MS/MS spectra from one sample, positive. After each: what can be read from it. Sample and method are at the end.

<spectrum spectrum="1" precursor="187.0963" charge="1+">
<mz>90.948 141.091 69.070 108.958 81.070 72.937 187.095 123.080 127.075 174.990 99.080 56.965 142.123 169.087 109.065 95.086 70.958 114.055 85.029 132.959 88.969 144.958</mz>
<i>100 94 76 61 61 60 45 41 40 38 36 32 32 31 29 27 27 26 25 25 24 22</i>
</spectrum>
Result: Likely formula C9H14O4 ([M+H]+, ion C9H15O4+). It comes off at 43 s.

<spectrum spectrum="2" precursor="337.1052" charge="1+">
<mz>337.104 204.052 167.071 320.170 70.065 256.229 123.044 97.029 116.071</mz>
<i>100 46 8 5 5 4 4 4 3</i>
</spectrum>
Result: Small ions: 167.071 C9H11O3+, 123.044 C7H7O2+, 97.029 C5H5O2+, 70.065 C4H8N+. It comes off at 37 s.

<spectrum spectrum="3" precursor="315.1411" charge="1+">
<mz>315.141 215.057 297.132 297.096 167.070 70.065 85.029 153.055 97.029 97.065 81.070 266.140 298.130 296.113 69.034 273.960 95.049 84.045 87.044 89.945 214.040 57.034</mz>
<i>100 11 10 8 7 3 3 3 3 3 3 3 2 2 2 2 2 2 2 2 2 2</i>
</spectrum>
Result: Neutral losses: H2O to 297.132. Small ions: 97.065 C6H9O+, 97.029 C5H5O2+, 95.049 C6H7O+, 87.044 C4H7O2+, 85.029 C4H5O2+, 84.045 C4H6NO+, 81.070 C6H9+, 70.065 C4H8N+, 69.034 C4H5O+, 57.034 C3H5O+. Possible markers: 84.045 (glutamate or glutamine fragment), 70.065 (proline immonium). It comes off at 38 s.

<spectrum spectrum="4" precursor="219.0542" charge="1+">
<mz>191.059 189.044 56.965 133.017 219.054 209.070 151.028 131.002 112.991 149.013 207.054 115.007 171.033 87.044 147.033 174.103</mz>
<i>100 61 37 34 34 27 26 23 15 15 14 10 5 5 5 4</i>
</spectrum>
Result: Probably not a sample metabolite as such: calcium adduct ion, CaC7H15O5+. (p = 0.96). It comes off at 36 s.

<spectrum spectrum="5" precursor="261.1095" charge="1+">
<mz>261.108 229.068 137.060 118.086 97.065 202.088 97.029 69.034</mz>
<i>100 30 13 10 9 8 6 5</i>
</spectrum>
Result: Small ions: 137.060 C8H9O2+, 118.086 C5H12NO2+, 97.065 C6H9O+, 97.029 C5H5O2+, 69.034 C4H5O+. It comes off at 44 s.

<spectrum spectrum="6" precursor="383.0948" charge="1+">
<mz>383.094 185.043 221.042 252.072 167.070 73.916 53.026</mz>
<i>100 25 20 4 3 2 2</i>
<label>"C15H20NaO10+ (precursor)" "C6H10NaO5+" "C9H10NaO5+" "" "C9H11O3+" "" ""</label>
</spectrum>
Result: Likely COc1cc(C(=O)OC2OC(CO)C(O)C(O)C2O)cc(O)c1OC or a close isomer (C15H20O10, [M+Na]+). (p = 0.88). It comes off at 43 s.
Chance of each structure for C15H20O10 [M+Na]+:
- Benzoic acid + 1O, 2MeO, O-Hex, COc1cc(C(=O)OC2OC(CO)C(O)C(O)C2O)cc(OC)c1O 0.11
- Glucosyringic acid, COc1cc(C(=O)O)cc(OC)c1OC1OC(CO)C(O)C(O)C1O 0.10
- COc1cc(C(=O)OC2OC(CO)C(O)C(O)C2O)cc(O)c1OC 0.05
- not listed 0.74

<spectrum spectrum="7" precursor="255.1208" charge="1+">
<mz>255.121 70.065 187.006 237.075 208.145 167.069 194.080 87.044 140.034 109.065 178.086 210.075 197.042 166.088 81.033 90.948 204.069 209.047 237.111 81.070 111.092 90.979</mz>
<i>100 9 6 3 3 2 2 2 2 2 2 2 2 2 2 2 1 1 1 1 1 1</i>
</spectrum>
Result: Neutral losses: H2O to 237.111. Small ions: 109.065 C7H9O+, 87.044 C4H7O2+, 81.070 C6H9+, 81.033 C5H5O+, 70.065 C4H8N+. Possible markers: 70.065 (proline immonium). It comes off at 40 s.

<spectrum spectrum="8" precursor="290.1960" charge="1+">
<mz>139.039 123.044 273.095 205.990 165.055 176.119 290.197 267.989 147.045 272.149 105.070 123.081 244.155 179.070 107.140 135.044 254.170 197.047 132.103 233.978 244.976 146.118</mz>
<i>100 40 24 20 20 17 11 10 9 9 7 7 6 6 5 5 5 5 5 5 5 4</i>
<label>"C7H7O3+" "C7H7O2+" "" "" "" "" "C14H28NO5+ (precursor)" "" "C9H7O2+" "" "C8H9+" "C8H11O+" "C12H22NO4+ (loss of C2H6O)" "" "" "C8H7O2+" "" "" "" "" "" ""</label>
</spectrum>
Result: Ion formula probably C14H28NO5+. This spectrum alone may not be enough to confirm it. (p = 0.60). It comes off at 42 s.

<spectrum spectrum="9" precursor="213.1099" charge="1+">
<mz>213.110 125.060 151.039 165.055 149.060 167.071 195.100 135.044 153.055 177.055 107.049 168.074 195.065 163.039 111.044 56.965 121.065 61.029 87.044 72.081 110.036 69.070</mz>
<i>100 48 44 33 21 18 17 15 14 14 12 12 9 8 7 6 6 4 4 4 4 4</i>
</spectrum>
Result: Ion formula probably C9H18NaO4+. This spectrum alone may not be enough to confirm it. It comes off at 43 s.

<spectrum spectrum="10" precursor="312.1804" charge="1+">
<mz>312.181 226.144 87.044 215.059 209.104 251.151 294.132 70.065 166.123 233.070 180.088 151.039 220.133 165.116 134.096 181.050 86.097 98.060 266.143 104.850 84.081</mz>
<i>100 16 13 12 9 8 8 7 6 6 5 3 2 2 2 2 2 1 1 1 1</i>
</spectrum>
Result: Neutral losses: C6H10O4 to 166.123. Small ions: 166.123 C10H16NO+, 134.096 C9H12N+, 98.060 C5H8NO+, 87.044 C4H7O2+, 86.097 C5H12N+, 84.081 C5H10N+, 70.065 C4H8N+. Possible markers: 70.065 (proline immonium). It comes off at 36 s.

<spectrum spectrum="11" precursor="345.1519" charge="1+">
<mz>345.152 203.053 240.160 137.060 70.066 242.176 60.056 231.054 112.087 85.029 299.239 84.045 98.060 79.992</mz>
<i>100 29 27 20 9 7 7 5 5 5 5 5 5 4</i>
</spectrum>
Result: Small ions: 112.087 C5H10N3+, 98.060 C5H8NO+, 85.029 C4H5O2+, 84.045 C4H6NO+, 70.066 C4H8N+. Possible markers: 84.045 (glutamate or glutamine fragment), 70.066 (proline immonium). It comes off at 42 s.

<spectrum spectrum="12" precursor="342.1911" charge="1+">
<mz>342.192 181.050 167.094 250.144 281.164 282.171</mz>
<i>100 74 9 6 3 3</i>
<label>"C17H28NO6+ (precursor)" "C9H9O4+" "C9H13NO2+•" "C14H20NO3+ (loss of C3H8O3)" "" "C15H24NO4+ (loss of C2H4O2)"</label>
</spectrum>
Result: Ion formula probably C17H28NO6+. This spectrum alone may not be enough to confirm it. (p = 0.51). It comes off at 35 s.

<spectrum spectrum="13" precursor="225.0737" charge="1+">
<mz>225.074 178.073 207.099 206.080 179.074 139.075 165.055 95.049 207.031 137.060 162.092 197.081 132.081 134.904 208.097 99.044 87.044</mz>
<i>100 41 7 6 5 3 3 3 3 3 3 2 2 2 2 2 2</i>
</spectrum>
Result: Ion formula probably C9H14NaO5+. Another ion of the same compound would help confirm this. It comes off at 35 s.

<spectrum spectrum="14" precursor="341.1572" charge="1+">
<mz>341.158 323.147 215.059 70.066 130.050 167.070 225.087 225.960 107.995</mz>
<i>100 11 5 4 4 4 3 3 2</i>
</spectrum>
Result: Neutral losses: H2O to 323.147. Small ions: 130.050 C5H8NO3+, 70.066 C4H8N+. Possible markers: 70.066 (proline immonium). It comes off at 39 s.

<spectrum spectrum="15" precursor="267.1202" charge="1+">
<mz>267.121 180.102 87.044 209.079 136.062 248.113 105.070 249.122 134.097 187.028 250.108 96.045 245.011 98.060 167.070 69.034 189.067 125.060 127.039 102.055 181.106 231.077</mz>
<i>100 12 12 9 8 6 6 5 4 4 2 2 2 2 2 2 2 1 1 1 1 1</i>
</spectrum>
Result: Ion formula probably C12H20NaO5+. This scan alone may not settle the call. It comes off at 39 s.

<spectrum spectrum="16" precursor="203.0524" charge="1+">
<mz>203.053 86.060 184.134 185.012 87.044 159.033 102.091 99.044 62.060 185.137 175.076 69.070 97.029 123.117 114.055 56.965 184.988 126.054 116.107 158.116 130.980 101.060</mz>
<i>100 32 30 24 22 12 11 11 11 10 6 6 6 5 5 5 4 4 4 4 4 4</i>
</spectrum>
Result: Ion formula probably C6H12NaO6+. It comes off at 44 s.

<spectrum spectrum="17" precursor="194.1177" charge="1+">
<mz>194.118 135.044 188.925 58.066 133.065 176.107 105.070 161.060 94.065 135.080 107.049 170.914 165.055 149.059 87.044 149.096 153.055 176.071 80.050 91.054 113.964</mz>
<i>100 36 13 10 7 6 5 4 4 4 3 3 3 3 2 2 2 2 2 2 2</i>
<label>"C11H16NO2+ (precursor)" "C8H7O2+ (loss of C3H9N)" "" "C3H8N+" "C9H9O+ (loss of C2H7NO)" "C11H14NO+ (loss of H2O)" "C8H9+ (loss of C3H7NO2)" "" "C6H8N+" "C9H11O+ (loss of C2H5NO)" "C7H7O+ (loss of C4H9NO)" "" "" "C9H9O2+ (loss of C2H7N)" "C4H7O2+" "C10H13O+ (loss of CH3NO)" "" "" "C5H6N+" "C7H7+" ""</label>
</spectrum>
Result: Likely formula C11H15NO2 ([M+H]+, ion C11H16NO2+). (p = 0.81). It comes off at 37 s.

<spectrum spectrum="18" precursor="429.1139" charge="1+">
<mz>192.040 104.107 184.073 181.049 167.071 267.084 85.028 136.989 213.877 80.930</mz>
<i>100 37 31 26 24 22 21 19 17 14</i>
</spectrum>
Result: Small ions: 167.071 C9H11O3+, 104.107 C5H14NO+, 85.028 C4H5O2+. Possible markers: 104.107 (choline). It comes off at 35 s.

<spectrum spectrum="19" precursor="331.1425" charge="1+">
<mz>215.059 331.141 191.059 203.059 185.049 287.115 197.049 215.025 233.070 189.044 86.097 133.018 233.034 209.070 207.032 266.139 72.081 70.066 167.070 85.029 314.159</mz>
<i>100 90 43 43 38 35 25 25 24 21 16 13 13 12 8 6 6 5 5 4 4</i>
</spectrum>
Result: Small ions: 86.097 C5H12N+, 72.081 C4H10N+. Possible markers: 86.097 (leucine or isoleucine immonium). It comes off at 37 s.

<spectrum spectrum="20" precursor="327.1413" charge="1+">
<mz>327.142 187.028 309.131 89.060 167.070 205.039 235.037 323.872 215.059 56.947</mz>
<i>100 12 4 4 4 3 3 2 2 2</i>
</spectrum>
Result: Neutral losses: H2O to 309.131. Small ions: 89.060 C4H9O2+. Possible markers: 89.060 (polyethylene glycol unit). It comes off at 40 s.

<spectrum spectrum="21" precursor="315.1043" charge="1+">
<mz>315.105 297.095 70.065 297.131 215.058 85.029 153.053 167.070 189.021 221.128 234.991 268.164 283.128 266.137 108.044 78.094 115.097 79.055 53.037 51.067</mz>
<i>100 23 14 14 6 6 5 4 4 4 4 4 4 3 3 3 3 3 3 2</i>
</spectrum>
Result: Neutral losses: H2O to 297.095. Small ions: 115.097 C4H11N4+, 108.044 C6H6NO+, 85.029 C4H5O2+, 70.065 C4H8N+. Possible markers: 70.065 (proline immonium). It comes off at 35 s.

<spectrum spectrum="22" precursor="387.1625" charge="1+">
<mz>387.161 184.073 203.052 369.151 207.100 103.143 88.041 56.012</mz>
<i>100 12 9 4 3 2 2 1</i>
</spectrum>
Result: Neutral losses: H2O to 369.151, C6H12O6 to 207.100. It comes off at 42 s.

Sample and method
Acquired on: Q Exactive
Run type: blank
Method: C18 RP-UHPLC Q Exactive positive
Title: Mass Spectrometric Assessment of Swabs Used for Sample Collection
Keywords: Swab, metabolomics, GNPS, feces
